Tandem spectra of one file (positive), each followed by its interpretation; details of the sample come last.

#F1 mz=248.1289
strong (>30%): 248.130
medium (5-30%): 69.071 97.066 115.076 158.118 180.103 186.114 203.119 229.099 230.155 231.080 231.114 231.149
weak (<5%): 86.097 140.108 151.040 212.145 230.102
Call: Tentative composition C14H18NO3+. It comes off at 3.0 min.

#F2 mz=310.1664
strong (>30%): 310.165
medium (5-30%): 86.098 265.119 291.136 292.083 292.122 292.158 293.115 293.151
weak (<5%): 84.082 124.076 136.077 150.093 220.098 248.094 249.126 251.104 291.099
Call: Likely metal adduct ion. It comes off at 3.0 min.

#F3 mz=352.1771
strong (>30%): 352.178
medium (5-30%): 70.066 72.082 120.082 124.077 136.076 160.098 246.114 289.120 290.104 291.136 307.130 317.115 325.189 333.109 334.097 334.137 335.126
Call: Tentative composition C18H26NO6+. This spectrum alone may not be enough to confirm it. It comes off at 3.0 min.

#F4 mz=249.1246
strong (>30%): 249.125 [precursor]
medium (5-30%): 231.114 [C13H15N2O2+] 231.150
weak (<5%): 69.071 [C5H9+] 97.066 [C6H9O+] 115.076 [C6H11O2+] 176.108 [C11H14NO+] 180.103 [C10H14NO2+] 186.113 189.104 [C11H13N2O+] 203.085 203.121 204.103 [C12H14NO2+] 205.136 [C12H17N2O+] 206.118 [C12H16NO2+] 231.080 232.098 [C13H14NO3+] 232.133
Call: Tentative composition C13H17N2O3+. It comes off at 3.0 min.

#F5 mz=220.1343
strong (>30%): 220.134 [precursor]
weak (<5%): 91.055 [C7H7+] 133.089 136.063 146.097 [C10H12N+] 148.076 [C9H10NO+] 160.076 [C10H10NO+] 160.113 [C11H14N+] 174.092 [C11H12NO+] 174.129 [C12H16N+] 175.088 175.124 177.104 178.087 [C10H12NO2+] 202.087 202.123 [C13H16NO+] 203.085 203.120
Call: Ion C13H18NO2+, likely [M+H]+ of C13H17NO2; structure open. It comes off at 3.0 min.

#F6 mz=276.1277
strong (>30%): 85.030 [C4H5O2+] 276.128 [precursor]
medium (5-30%): 60.082 [C3H10N+] 115.022 [C5H7OS+] 217.054 [C9H13O4S+]
weak (<5%): 86.033 144.103 231.115 259.110
Call: Tentative composition C12H22NO4S+. It comes off at 3.0 min.

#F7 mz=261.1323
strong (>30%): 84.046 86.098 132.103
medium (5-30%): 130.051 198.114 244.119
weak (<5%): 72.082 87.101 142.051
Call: Fragments with one fitting formula: 86.098 C5H12N+, 84.046 C4H6NO+. It comes off at 3.0 min.

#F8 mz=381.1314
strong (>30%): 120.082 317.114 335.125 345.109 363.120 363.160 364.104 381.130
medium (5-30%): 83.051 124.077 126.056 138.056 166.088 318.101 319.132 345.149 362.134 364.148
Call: Mass differences fit NH3 to 364.104, H2O to 363.120, CH2O2 to 335.125, CH2O2 + H2O to 317.114. Fragments with one fitting formula: 138.056 C7H8NO2+, 126.056 C6H8NO2+, 124.077 C7H10NO+, 120.082 C8H10N+, 83.051 C5H7O+. It comes off at 3.0 min.

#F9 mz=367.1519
strong (>30%): 367.152 [precursor]
medium (5-30%): 85.030 [C4H5O2+] 110.061 [C6H8NO+] 111.045 [C6H7O2+] 120.081 [C8H10N+] 124.077 [C7H10NO+] 138.056 [C7H8NO2+] 174.113 [C8H16NO3+] 244.099 [C14H14NO3+] 321.109 [C15H17N2O6+] 321.146 [C16H21N2O5+] 331.093 331.130 [C17H19N2O5+] 332.117 349.109 349.141 [C17H21N2O6+] 350.087 350.128
Call: Tentative composition C17H23N2O7+. It comes off at 3.0 min.

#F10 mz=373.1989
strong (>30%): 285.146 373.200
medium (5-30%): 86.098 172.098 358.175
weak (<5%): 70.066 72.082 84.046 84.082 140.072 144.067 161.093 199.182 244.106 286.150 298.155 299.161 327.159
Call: Tentative formulas, best first: C17H29N2O7+ (92% of fragment height). Fragments with one fitting formula: 86.098 C5H12N+, 84.082 C5H10N+, 84.046 C4H6NO+, 72.082 C4H10N+, 70.066 C4H8N+. It comes off at 3.1 min.

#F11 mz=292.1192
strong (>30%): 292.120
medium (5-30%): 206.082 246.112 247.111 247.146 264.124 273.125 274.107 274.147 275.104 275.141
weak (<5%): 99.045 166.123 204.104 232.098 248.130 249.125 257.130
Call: The ion is C15H18NO5+. A better scan would help confirm this. It comes off at 3.1 min.

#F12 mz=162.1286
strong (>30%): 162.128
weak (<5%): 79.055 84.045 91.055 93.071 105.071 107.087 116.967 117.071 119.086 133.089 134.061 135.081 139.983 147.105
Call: The ion is C11H16N+. It comes off at 3.1 min.

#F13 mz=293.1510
strong (>30%): 293.153 [precursor]
medium (5-30%): 120.082 [C8H10N+] 275.105 275.141 [C15H19N2O3+] 276.089 276.128
weak (<5%): 124.076 [C7H10NO+] 204.103 [C12H14NO2+] 205.100 [C11H13N2O2+] 206.082 [C11H12NO3+] 231.116 [C13H15N2O2+] 231.151 [C14H19N2O+] 247.111 247.145 [C14H19N2O2+] 248.091 248.129 [C14H18NO3+] 249.125 [C13H17N2O3+] 257.131 [C15H17N2O2+]
Call: Ion C15H21N2O4+, likely [M+H]+ of C15H20N2O4; structure open. It comes off at 3.1 min.

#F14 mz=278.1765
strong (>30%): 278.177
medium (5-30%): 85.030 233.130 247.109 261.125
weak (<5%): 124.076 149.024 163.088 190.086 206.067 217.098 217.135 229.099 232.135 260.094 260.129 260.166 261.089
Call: Tentative composition C16H24NO3+. A better scan would help confirm this. It comes off at 3.1 min.

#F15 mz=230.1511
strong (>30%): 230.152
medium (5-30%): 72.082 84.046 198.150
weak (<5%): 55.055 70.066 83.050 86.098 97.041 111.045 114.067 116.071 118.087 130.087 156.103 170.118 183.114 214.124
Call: Tentative formulas, best first: C10H20N3O3+ (90% of fragment height). Fragments with one fitting formula: 118.087 C5H12NO2+, 116.071 C5H10NO2+, 111.045 C6H7O2+, 97.041 C4H5N2O+, 86.098 C5H12N+, 84.046 C4H6NO+, 83.050 C5H7O+, 72.082 C4H10N+, 70.066 C4H8N+, 55.055 C4H7+. It comes off at 3.1 min.

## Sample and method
Source given for the study: environmental samples
Study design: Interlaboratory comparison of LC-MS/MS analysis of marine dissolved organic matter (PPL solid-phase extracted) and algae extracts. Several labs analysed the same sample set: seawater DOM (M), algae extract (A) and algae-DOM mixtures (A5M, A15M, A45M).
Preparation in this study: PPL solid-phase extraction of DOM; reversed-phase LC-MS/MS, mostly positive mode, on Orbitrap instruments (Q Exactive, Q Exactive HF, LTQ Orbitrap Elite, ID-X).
Material: algae extract 45% in marine DOM
Extract: PPL solid-phase extraction
Method: laboratory 12
Title: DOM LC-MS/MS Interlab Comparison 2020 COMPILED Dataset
